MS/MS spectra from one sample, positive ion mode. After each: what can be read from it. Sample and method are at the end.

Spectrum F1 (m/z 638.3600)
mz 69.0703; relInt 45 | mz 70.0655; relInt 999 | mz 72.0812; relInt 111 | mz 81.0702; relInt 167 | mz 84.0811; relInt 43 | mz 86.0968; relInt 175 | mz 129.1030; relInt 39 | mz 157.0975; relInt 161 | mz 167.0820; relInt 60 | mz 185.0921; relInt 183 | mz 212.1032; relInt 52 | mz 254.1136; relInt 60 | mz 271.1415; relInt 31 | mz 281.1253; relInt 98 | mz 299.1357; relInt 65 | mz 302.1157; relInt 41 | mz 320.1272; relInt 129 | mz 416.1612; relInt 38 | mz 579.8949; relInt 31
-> Low-mass fragments fit 167.0820 C8H11N2O2+, 157.0975 C7H13N2O2+, 86.0968 C5H12N+, 81.0702 C6H9+, 72.0812 C4H10N+, 70.0655 C4H8N+. Commonly read as 86.0968 (leucine or isoleucine immonium), 70.0655 (proline immonium), though other structures fit. No confident formula. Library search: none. It comes off at 5.4 min.

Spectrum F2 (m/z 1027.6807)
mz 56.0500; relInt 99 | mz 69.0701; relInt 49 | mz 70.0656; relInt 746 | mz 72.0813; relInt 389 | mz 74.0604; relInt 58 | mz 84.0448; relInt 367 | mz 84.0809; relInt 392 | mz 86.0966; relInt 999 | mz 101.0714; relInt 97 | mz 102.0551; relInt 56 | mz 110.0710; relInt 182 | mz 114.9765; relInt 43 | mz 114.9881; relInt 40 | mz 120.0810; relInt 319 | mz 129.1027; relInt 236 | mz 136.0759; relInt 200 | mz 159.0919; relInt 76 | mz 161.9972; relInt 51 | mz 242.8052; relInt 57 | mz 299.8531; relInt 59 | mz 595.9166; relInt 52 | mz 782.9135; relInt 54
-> Low-mass fragments fit 159.0919 C10H11N2+, 136.0759 C8H10NO+, 129.1027 C6H13N2O+, 120.0810 C8H10N+, 110.0710 C5H8N3+, 102.0551 C4H8NO2+, 101.0714 C4H9N2O+, 86.0966 C5H12N+, 84.0809 C5H10N+, 84.0448 C4H6NO+, 74.0604 C3H8NO+, 72.0813 C4H10N+, 70.0656 C4H8N+, 56.0500 C3H6N+. Commonly read as 136.0759 (tyrosine immonium), 120.0810 (phenylalanine immonium), 110.0710 (histidine immonium), though other structures fit. No confident formula. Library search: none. It comes off at 5.0 min.

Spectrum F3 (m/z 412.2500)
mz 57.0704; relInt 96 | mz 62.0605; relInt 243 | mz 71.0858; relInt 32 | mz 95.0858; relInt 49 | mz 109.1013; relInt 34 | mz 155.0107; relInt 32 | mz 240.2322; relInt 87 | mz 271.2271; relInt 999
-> Low-mass fragments fit 62.0605 C2H8NO+, 57.0704 C4H9+. Ranked ion formulas (unconfirmed): C25H34NO4+, score 0.27. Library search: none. It comes off at 5.3 min.

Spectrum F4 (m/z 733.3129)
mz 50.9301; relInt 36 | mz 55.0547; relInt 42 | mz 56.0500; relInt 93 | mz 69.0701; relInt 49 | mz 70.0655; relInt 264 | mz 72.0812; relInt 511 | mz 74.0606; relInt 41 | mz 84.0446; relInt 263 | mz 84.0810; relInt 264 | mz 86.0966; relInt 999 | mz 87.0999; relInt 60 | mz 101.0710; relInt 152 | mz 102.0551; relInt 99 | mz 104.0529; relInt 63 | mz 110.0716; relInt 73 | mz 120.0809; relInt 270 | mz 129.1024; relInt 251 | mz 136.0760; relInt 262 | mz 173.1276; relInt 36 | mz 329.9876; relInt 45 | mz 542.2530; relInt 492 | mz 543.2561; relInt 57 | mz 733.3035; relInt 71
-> Low-mass fragments fit 136.0760 C8H10NO+, 129.1024 C6H13N2O+, 120.0809 C8H10N+, 110.0716 C5H8N3+, 102.0551 C4H8NO2+, 101.0710 C4H9N2O+, 86.0966 C5H12N+, 84.0810 C5H10N+, 84.0446 C4H6NO+, 72.0812 C4H10N+, 70.0655 C4H8N+, 56.0500 C3H6N+. Commonly read as 136.0760 (tyrosine immonium), 120.0809 (phenylalanine immonium), 86.0966 (leucine or isoleucine immonium), though other structures fit. Ranked ion formulas (unconfirmed): C43H45N2O9+, score 0.09. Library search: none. It comes off at 5.0 min.

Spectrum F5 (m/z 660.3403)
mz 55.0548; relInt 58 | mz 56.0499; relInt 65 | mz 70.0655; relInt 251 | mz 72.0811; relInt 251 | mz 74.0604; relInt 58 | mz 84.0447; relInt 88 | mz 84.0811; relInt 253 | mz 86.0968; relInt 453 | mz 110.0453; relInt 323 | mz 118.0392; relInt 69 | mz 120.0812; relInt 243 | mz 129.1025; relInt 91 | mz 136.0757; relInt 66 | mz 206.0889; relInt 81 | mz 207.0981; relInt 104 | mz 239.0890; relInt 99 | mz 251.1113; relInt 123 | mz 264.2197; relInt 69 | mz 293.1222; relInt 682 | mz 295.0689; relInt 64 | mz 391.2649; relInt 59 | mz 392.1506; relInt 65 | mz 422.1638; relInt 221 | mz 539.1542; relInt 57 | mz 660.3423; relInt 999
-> Low-mass fragments fit 129.1025 C6H13N2O+, 120.0812 C8H10N+, 86.0968 C5H12N+, 84.0811 C5H10N+, 84.0447 C4H6NO+, 74.0604 C3H8NO+, 72.0811 C4H10N+, 70.0655 C4H8N+, 56.0499 C3H6N+, 55.0548 C4H7+. Commonly read as 120.0812 (phenylalanine immonium), 86.0968 (leucine or isoleucine immonium), 84.0811 (lysine or pipecolate immonium), though other structures fit. No confident formula. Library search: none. It comes off at 5.4 min.

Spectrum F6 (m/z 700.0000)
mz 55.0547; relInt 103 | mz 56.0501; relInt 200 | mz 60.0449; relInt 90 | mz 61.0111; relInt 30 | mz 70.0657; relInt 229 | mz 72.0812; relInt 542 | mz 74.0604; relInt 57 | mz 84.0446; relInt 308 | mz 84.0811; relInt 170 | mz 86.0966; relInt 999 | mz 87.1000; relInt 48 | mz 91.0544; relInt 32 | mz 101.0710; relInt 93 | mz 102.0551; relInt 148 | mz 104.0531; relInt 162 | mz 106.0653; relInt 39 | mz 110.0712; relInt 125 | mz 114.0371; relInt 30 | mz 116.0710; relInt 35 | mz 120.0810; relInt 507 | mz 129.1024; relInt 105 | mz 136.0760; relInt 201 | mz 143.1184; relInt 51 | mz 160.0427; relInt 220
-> Low-mass fragments fit 143.1184 C7H15N2O+, 136.0760 C8H10NO+, 129.1024 C6H13N2O+, 120.0810 C8H10N+, 110.0712 C5H8N3+, 102.0551 C4H8NO2+, 101.0710 C4H9N2O+, 86.0966 C5H12N+, 84.0811 C5H10N+, 84.0446 C4H6NO+, 74.0604 C3H8NO+, 72.0812 C4H10N+, 70.0657 C4H8N+, 60.0449 C2H6NO+, 56.0501 C3H6N+, 55.0547 C4H7+. Commonly read as 136.0760 (tyrosine immonium), 120.0810 (phenylalanine immonium), 86.0966 (leucine or isoleucine immonium), though other structures fit. No confident formula. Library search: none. It comes off at 5.1 min.

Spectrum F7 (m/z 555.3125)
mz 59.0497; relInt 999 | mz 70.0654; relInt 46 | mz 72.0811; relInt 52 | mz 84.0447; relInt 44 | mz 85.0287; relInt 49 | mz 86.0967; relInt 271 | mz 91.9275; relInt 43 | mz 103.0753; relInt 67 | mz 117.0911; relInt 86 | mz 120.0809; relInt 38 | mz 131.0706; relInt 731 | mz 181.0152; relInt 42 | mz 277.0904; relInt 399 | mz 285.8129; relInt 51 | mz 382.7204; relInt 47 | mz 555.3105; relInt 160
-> Low-mass fragments fit 131.0706 C6H11O3+, 117.0911 C6H13O2+, 103.0753 C5H11O2+, 86.0967 C5H12N+, 72.0811 C4H10N+, 59.0497 C3H7O+. Commonly read as 86.0967 (leucine or isoleucine immonium), though other structures fit. No confident formula. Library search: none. It comes off at 4.9 min.

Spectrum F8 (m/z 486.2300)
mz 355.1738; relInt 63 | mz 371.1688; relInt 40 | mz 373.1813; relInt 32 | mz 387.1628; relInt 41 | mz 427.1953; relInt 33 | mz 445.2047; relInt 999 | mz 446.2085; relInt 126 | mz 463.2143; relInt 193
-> Ranked ion formulas (unconfirmed): C18H36N3O12+, score 0.11. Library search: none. It comes off at 5.4 min.

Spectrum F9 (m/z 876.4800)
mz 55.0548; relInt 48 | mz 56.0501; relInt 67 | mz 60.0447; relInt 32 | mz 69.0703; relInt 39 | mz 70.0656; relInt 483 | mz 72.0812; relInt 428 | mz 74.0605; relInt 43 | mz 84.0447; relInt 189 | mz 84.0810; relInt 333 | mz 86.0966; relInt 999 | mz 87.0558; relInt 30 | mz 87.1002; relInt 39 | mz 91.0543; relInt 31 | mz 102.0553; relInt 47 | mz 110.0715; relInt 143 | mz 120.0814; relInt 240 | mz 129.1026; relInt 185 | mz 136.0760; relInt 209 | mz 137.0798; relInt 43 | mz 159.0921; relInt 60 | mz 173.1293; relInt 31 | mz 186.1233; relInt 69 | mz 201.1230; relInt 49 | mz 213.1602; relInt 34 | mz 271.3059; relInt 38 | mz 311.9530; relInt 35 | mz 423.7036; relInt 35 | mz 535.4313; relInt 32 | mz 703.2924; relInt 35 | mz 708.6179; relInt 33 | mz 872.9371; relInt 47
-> Low-mass fragments fit 159.0921 C10H11N2+, 136.0760 C8H10NO+, 129.1026 C6H13N2O+, 120.0814 C8H10N+, 110.0715 C5H8N3+, 86.0966 C5H12N+, 84.0810 C5H10N+, 84.0447 C4H6NO+, 72.0812 C4H10N+, 70.0656 C4H8N+, 56.0501 C3H6N+. Commonly read as 136.0760 (tyrosine immonium), 120.0814 (phenylalanine immonium), 86.0966 (leucine or isoleucine immonium), though other structures fit. No confident formula. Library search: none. It comes off at 5.0 min.

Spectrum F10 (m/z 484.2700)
mz 57.0340; relInt 54; label C3H5O+ | mz 57.0706; relInt 93; label C4H9+ | mz 59.0497; relInt 44; label C3H7O+ | mz 60.0448; relInt 120; label C2H6NO+ | mz 62.0604; relInt 41; label C2H8NO+ | mz 67.0541; relInt 31 | mz 69.0703; relInt 35 | mz 71.0860; relInt 60; label C5H11+ | mz 81.0700; relInt 53; label C6H9+ | mz 83.0854; relInt 61; label C6H11+ | mz 86.0966; relInt 131; label C5H12N+ | mz 88.0395; relInt 552; label C3H6NO2+ | mz 95.0857; relInt 69; label C7H11+ | mz 97.1015; relInt 52; label C7H13+ | mz 98.9844; relInt 125; label H4O4P+ | mz 104.1072; relInt 285; label C5H14NO+ | mz 105.1107; relInt 39 | mz 106.0502; relInt 315; label C3H8NO3+ | mz 109.1015; relInt 70; label C8H13+ | mz 123.1175; relInt 39 | mz 155.0106; relInt 318; label C3H8O5P+ | mz 173.0218; relInt 45; label C3H10O6P+ | mz 184.0740; relInt 456; label C5H15NO4P+ | mz 185.0766; relInt 179 | mz 270.1902; relInt 38 | mz 299.2585; relInt 999; label C18H35O3+ | mz 312.2529; relInt 45; label C18H34NO3+ | mz 313.0296; relInt 38 | mz 379.2252; relInt 154; label C18H36O6P+ | mz 423.1889; relInt 40
-> A weak lead: LPS 15:0, C21H42NO9P, [M+H]+. It comes off at 5.9 min.

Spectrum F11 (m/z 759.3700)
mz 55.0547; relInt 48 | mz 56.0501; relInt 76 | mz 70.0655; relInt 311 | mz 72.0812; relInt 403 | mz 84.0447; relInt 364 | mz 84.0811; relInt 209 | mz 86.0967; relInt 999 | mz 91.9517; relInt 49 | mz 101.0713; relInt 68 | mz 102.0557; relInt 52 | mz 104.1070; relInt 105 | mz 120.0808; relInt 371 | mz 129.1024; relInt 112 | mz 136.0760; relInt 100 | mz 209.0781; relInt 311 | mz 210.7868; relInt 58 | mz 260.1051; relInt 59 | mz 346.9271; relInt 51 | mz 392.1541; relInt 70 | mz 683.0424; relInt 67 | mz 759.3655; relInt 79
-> Low-mass fragments fit 136.0760 C8H10NO+, 129.1024 C6H13N2O+, 120.0808 C8H10N+, 104.1070 C5H14NO+, 102.0557 C4H8NO2+, 101.0713 C4H9N2O+, 86.0967 C5H12N+, 84.0811 C5H10N+, 84.0447 C4H6NO+, 72.0812 C4H10N+, 70.0655 C4H8N+, 56.0501 C3H6N+. Commonly read as 120.0808 (phenylalanine immonium), 86.0967 (leucine or isoleucine immonium), 84.0811 (lysine or pipecolate immonium), though other structures fit. Ranked ion formulas (unconfirmed): C39H55N2O13+, score 0.17. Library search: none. It comes off at 5.8 min.

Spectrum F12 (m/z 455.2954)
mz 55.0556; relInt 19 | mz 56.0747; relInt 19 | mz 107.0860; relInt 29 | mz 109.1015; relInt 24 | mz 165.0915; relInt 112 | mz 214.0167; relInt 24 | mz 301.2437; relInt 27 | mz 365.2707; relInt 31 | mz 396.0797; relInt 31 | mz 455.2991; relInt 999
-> Low-mass fragments fit 109.1015 C8H13+, 107.0860 C8H11+. No confident formula. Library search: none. It comes off at 5.2 min.

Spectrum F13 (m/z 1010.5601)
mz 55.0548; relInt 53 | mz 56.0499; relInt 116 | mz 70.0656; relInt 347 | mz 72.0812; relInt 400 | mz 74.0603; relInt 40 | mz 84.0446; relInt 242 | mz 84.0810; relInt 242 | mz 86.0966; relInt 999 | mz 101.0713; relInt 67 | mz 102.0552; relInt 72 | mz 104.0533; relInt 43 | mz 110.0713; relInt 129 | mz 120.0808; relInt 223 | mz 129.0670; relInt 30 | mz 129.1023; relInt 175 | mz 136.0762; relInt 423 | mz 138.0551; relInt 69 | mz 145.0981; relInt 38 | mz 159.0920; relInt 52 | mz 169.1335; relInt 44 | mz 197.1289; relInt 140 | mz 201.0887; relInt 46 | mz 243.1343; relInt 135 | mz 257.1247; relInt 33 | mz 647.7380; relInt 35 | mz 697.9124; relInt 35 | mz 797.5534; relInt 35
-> Low-mass fragments fit 159.0920 C10H11N2+, 138.0551 C7H8NO2+, 136.0762 C8H10NO+, 129.1023 C6H13N2O+, 120.0808 C8H10N+, 110.0713 C5H8N3+, 102.0552 C4H8NO2+, 101.0713 C4H9N2O+, 86.0966 C5H12N+, 84.0810 C5H10N+, 84.0446 C4H6NO+, 72.0812 C4H10N+, 70.0656 C4H8N+, 56.0499 C3H6N+, 55.0548 C4H7+. Commonly read as 136.0762 (tyrosine immonium), 120.0808 (phenylalanine immonium), 86.0966 (leucine or isoleucine immonium), though other structures fit. No confident formula. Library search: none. It comes off at 5.2 min.

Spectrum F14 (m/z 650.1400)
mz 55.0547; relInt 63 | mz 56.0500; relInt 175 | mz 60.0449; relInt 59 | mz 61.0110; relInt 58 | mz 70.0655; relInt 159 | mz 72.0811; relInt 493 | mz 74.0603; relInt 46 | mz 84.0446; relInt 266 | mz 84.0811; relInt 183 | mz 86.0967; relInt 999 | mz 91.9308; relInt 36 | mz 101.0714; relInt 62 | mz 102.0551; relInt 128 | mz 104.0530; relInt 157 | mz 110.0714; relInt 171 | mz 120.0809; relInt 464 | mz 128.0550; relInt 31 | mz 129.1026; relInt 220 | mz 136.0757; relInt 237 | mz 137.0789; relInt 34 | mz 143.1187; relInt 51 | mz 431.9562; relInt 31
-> Low-mass fragments fit 143.1187 C7H15N2O+, 136.0757 C8H10NO+, 129.1026 C6H13N2O+, 120.0809 C8H10N+, 110.0714 C5H8N3+, 102.0551 C4H8NO2+, 101.0714 C4H9N2O+, 86.0967 C5H12N+, 84.0811 C5H10N+, 84.0446 C4H6NO+, 72.0811 C4H10N+, 70.0655 C4H8N+, 60.0449 C2H6NO+, 56.0500 C3H6N+, 55.0547 C4H7+. Commonly read as 136.0757 (tyrosine immonium), 120.0809 (phenylalanine immonium), 110.0714 (histidine immonium), though other structures fit. No confident formula. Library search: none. It comes off at 5.1 min.

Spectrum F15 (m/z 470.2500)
mz 57.0341; relInt 49; label C3H5O+ | mz 57.0704; relInt 71; label C4H9+ | mz 60.0449; relInt 38 | mz 62.0606; relInt 39 | mz 69.0703; relInt 37 | mz 71.0859; relInt 68; label C5H11+ | mz 85.1016; relInt 73; label C6H13+ | mz 86.0966; relInt 193; label C5H12N+ | mz 88.0396; relInt 471; label C3H6NO2+ | mz 95.0854; relInt 86; label C7H11+ | mz 98.9842; relInt 43; label H4O4P+ | mz 99.9946; relInt 35 | mz 104.1072; relInt 592; label C5H14NO+ | mz 105.1107; relInt 136 | mz 106.0502; relInt 264; label C3H8NO3+ | mz 117.0547; relInt 164; label C5H9O3+ | mz 125.0000; relInt 46; label C2H6O4P+ | mz 155.0106; relInt 369; label C3H8O5P+ | mz 167.9802; relInt 50 | mz 184.0739; relInt 999; label C5H15NO4P+ | mz 185.0771; relInt 256 | mz 186.0787; relInt 37 | mz 197.0210; relInt 65; label C5H10O6P+ | mz 216.9853; relInt 43 | mz 234.9952; relInt 46 | mz 238.1708; relInt 41 | mz 285.2426; relInt 842; label C17H33O3+ | mz 365.2109; relInt 70; label C17H34O6P+ | mz 409.1755; relInt 70
-> A weak lead: LPS 14:0, C20H40NO9P, [M+H]+. It comes off at 5.6 min.

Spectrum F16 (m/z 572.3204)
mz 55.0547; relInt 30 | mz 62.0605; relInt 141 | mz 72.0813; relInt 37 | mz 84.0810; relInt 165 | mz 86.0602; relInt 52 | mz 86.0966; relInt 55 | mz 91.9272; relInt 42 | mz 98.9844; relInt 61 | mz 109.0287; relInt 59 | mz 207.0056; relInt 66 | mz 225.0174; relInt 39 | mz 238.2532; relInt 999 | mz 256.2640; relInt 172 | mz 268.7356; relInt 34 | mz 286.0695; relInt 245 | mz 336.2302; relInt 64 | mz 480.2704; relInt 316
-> Low-mass fragments fit 109.0287 C6H5O2+, 86.0966 C5H12N+, 86.0602 C4H8NO+, 84.0810 C5H10N+, 62.0605 C2H8NO+. Commonly read as 84.0810 (lysine or pipecolate immonium), though other structures fit. No confident formula. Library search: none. It comes off at 5.7 min.

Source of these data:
Sample origin: Mus musculus
Acquired on: Q Exactive
Study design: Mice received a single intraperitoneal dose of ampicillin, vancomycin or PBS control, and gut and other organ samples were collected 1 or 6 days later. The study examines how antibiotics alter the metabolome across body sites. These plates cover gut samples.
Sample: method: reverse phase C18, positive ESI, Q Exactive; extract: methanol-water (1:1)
Project: ABX 3D Mouse Plates 1-16
